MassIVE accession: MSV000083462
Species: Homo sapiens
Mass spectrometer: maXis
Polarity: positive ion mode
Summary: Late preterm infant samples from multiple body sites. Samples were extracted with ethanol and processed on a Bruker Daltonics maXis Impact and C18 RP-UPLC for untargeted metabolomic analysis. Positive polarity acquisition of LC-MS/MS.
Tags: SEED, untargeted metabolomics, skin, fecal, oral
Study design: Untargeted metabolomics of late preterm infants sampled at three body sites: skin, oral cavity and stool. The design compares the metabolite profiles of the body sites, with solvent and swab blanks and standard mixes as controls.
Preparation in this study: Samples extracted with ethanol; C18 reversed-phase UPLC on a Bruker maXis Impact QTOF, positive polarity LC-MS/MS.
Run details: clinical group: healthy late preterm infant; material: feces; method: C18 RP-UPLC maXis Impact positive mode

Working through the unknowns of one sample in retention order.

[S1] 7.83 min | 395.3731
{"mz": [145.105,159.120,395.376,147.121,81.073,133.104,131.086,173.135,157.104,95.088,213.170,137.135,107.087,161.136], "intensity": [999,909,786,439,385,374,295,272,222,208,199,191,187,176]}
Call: Small ions: 131.086 C10H11+, 107.087 C8H11+.

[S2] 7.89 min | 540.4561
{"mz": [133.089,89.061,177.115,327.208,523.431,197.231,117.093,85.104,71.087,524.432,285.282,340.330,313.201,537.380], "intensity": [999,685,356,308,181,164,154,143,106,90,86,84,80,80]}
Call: Precursor loses NH3 to 523.431. Small ions: 117.093 C6H13O2+, 89.061 C4H9O2+, 71.087 C5H11+. Often a marker: 89.061 (polyethylene glycol unit); isomers are possible.

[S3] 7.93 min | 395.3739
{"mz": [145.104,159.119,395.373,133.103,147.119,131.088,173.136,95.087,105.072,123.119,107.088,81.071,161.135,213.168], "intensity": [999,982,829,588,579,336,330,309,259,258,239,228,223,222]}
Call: Small ions: 133.103 C10H13+, 95.087 C7H11+, 81.071 C6H9+.
